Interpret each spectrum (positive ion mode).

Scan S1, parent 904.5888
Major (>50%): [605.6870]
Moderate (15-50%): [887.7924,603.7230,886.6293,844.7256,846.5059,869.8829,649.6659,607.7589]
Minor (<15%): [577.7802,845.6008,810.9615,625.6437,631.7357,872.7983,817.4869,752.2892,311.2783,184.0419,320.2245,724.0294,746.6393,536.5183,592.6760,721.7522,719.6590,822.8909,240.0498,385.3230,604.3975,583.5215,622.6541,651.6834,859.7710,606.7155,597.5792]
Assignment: Best ion formula, uncertain: C47H87NO13P+. Some main peaks are unassigned, so the spectrum may be mixed. Retention 46.6 min.

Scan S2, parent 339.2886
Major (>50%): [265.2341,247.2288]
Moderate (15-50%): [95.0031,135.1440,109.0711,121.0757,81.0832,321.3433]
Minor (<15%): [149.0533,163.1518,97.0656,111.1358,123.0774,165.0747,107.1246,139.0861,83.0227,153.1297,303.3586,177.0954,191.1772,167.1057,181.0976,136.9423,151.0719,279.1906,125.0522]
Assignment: Best ion formula, uncertain: C21H39O3+. A better scan would help confirm this. Some main peaks are unassigned, so the spectrum may be mixed. Retention 46.6 min.

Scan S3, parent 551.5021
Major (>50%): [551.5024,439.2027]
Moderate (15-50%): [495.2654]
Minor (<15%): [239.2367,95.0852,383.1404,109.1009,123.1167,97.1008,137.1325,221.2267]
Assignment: Best ion formula, uncertain: C35H67O4+. A better scan would help confirm this. Retention 46.7 min.

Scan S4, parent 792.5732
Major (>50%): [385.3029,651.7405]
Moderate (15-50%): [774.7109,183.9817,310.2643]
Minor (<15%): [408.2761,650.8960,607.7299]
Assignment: Best ion formula, uncertain: C42H83NO10P+. Class: Glycerophospholipids. Retention 46.8 min.

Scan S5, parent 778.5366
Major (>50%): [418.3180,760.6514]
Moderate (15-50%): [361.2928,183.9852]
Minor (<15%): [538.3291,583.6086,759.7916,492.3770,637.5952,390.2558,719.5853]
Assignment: Best ion formula, uncertain: C44H77NO8P+. Retention 46.9 min.

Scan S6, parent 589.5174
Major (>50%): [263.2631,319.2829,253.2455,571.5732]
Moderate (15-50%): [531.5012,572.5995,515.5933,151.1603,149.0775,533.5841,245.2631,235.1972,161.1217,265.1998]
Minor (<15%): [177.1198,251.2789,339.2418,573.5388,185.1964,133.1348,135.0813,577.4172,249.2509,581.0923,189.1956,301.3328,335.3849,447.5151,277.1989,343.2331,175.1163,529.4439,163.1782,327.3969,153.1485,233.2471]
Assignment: Ion formula C38H69O4+; adduct and structure open. A better scan would help confirm this. Some main peaks are unassigned, so the spectrum may be mixed. Retention 47.0 min.

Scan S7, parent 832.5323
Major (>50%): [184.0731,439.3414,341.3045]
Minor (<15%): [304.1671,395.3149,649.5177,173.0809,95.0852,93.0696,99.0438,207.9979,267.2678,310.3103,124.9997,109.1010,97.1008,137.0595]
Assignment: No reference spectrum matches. No confident formula. Fragments with one fitting formula: 95.0852 C7H11+, 93.0696 C7H9+. Retention 47.1 min.

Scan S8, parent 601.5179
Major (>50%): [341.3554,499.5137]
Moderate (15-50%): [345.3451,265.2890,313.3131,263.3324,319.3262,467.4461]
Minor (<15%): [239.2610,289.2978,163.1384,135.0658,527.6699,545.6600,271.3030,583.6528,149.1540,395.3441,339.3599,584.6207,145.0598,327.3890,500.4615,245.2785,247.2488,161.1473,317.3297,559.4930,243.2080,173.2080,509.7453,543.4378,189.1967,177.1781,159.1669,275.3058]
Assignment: Best ion formula, uncertain: C39H69O4+. Some main peaks are unassigned, so the spectrum may be mixed. Retention 47.1 min.

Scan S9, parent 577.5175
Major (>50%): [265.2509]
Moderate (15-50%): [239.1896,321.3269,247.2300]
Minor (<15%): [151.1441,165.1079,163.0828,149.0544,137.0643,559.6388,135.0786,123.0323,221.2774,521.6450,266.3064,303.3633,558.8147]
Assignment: Likely formula C37H70O5 ([M+H-H2O]+, ion C37H69O4+). Class: Glycerolipids. A better scan would help confirm this. Retention 47.2 min.

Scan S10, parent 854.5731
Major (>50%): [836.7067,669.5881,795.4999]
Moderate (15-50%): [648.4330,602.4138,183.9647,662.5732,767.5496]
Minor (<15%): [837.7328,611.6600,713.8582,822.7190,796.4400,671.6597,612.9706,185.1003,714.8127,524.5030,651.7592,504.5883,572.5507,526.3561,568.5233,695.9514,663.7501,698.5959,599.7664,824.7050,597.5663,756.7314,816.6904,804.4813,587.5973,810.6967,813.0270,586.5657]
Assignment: Best ion formula, uncertain: C43H85NO13P+. Another ion of the same compound would help confirm this. Retention 47.3 min.

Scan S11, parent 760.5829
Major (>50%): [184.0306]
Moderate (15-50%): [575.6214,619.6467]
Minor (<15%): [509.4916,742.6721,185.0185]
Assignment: Likely the lipid PC 34:1 (C42H82NO8P, [M+H]+). Retention 47.3 min.

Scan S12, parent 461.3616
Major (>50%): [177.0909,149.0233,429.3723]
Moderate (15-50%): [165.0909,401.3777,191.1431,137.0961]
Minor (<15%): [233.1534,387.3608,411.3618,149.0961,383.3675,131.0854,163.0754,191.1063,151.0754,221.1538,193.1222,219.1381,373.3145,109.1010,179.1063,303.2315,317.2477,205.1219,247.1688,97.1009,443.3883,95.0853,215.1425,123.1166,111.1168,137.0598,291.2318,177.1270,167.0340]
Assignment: Best ion formula, uncertain: C29H49O4+. Retention 47.3 min.

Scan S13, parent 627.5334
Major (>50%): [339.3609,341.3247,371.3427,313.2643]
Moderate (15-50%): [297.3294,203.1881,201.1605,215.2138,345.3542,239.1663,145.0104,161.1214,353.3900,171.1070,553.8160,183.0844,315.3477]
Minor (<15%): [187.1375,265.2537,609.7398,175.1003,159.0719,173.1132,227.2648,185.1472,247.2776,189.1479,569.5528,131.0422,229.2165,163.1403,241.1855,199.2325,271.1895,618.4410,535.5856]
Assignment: Ion formula C41H71O4+; adduct and structure open. A better scan would help confirm this. Some main peaks are unassigned, so the spectrum may be mixed. Retention 47.5 min.

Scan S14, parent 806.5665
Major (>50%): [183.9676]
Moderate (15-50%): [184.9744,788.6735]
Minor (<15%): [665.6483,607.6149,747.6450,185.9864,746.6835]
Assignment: Best ion formula, uncertain: C46H81NO8P+. Some main peaks are unassigned, so the spectrum may be mixed. Retention 47.6 min.

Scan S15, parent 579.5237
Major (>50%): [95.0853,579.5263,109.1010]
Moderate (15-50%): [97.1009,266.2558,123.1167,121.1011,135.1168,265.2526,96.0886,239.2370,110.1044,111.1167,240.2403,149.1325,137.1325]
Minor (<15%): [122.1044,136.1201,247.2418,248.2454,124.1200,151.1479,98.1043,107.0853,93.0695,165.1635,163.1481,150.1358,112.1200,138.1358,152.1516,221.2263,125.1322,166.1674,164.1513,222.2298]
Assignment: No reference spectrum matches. No confident formula. Fragments with one fitting formula: 109.1010 C8H13+, 97.1009 C7H13+, 95.0853 C7H11+. Retention 47.6 min.

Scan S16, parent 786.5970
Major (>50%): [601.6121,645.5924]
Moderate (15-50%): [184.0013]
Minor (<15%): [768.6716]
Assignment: Best ion formula, uncertain: C44H85NO8P+. Retention 47.7 min.

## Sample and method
Sample origin: Papio anubis
Acquired on: LTQ Orbitrap Velos (Thermo Scientific)
Study design: Study of how moderate maternal nutrient restriction causing intrauterine growth restriction affects fetal baboon cardiac tissue. Lipidomics of fetal heart tissue was done, with fetuses from control-fed or 70% diet-restricted mothers.
Sample: material: fetal cardiac tissue
Title: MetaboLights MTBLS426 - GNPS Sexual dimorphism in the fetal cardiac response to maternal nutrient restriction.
